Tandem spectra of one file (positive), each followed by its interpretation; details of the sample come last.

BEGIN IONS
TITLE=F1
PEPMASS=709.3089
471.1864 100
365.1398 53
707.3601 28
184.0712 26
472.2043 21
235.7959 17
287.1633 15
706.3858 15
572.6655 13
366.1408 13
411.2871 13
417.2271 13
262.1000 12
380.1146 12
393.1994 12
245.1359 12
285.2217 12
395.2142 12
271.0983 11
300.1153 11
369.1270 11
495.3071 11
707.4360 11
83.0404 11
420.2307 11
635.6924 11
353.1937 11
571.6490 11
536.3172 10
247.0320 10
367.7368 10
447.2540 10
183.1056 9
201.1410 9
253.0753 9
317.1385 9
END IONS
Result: No confident match or formula. Observed at 3.5 min.

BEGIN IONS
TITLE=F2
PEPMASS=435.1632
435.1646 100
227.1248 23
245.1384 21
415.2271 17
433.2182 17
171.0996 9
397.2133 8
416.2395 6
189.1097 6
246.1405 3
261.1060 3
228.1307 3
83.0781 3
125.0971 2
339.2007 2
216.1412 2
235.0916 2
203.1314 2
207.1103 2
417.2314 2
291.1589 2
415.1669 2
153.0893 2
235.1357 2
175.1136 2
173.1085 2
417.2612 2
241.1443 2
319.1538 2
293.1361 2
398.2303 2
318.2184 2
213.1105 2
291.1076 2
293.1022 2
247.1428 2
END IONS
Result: Best ion formula, uncertain: C20H28NaO9+. A better scan would help confirm this. Observed at 3.5 min.
Assigned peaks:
435.1646 C20H28NaO9+ precursor
319.1538 C18H23O5+
293.1022 C15H17O6+
291.1589 C17H23O4+
291.1076 C12H19O8+
261.1060 C13H18NaO4+
245.1384 C12H21O5+
241.1443 C13H21O4+
235.0916 C11H16NaO4+
189.1097 C9H17O4+
125.0971 C8H13O+

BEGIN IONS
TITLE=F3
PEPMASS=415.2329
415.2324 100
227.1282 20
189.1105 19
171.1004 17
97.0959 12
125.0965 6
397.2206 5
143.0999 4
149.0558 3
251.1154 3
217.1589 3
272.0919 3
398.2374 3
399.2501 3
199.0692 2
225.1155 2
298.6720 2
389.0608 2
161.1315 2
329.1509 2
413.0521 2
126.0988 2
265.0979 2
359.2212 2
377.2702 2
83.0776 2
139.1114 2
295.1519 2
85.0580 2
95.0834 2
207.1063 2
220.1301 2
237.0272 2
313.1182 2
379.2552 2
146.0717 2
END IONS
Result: Best ion formula, uncertain: C21H35O8+. Observed at 3.5 min.
Assigned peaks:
415.2324 C21H35O8+ precursor
397.2206 C21H33O7+ (loss of H2O)
295.1519 C16H23O5+
227.1282 C12H19O4+
217.1589 C15H21O+
189.1105 C9H17O4+
171.1004 C9H15O3+
161.1315 C12H17+
139.1114 C9H15O+
125.0965 C8H13O+

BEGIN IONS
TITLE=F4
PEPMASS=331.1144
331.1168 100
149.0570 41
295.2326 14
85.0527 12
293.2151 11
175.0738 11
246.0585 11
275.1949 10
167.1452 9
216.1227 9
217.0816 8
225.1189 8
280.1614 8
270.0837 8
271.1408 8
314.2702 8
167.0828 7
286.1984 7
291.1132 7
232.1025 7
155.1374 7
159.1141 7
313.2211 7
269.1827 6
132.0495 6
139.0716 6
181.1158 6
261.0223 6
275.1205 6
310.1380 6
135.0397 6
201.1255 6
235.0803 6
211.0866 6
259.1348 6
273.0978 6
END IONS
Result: Best ion formula, uncertain: C18H19O6+. A better scan would help confirm this. Observed at 3.5 min.

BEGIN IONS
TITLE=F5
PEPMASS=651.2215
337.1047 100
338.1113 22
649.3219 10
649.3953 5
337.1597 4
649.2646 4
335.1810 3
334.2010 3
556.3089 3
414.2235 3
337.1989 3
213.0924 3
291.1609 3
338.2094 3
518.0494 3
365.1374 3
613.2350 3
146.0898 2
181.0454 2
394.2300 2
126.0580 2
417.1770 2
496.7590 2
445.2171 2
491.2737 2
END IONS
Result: Best ion formula, uncertain: C36H36NaO10+. A better scan would help confirm this. Observed at 3.5 min.

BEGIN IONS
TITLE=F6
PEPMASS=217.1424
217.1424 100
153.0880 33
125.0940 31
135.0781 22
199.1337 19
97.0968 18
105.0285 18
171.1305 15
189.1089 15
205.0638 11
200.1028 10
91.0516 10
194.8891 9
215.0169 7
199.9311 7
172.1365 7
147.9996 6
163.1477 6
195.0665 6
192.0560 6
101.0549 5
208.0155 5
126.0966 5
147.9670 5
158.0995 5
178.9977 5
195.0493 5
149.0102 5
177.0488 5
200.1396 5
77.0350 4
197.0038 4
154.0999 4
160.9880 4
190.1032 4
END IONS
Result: Best ion formula, uncertain: C11H21O4+. Observed at 3.5 min.

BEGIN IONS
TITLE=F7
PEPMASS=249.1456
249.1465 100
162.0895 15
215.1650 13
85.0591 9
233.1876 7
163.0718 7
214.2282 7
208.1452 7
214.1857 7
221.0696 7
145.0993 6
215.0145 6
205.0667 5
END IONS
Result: Best ion formula, uncertain: C13H22NaO3+. Another ion of the same compound would help confirm this. Observed at 3.5 min.

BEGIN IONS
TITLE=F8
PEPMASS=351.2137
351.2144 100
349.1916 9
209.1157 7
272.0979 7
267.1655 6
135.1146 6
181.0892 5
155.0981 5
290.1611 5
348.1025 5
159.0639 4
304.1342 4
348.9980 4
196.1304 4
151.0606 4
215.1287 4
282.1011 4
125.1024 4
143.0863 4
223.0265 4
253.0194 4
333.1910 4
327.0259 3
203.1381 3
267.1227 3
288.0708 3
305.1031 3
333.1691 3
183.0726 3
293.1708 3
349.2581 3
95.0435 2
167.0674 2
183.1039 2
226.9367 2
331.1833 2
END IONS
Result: Best ion formula, uncertain: C20H31O5+. A better scan would help confirm this. Observed at 3.5 min.

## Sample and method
Species: Homo sapiens
MS platform: maXis
Study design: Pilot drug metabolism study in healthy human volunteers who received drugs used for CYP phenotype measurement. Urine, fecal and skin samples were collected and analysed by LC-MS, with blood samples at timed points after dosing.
Clinical group: healthy
Material: skin
Study: DrugMetabolism
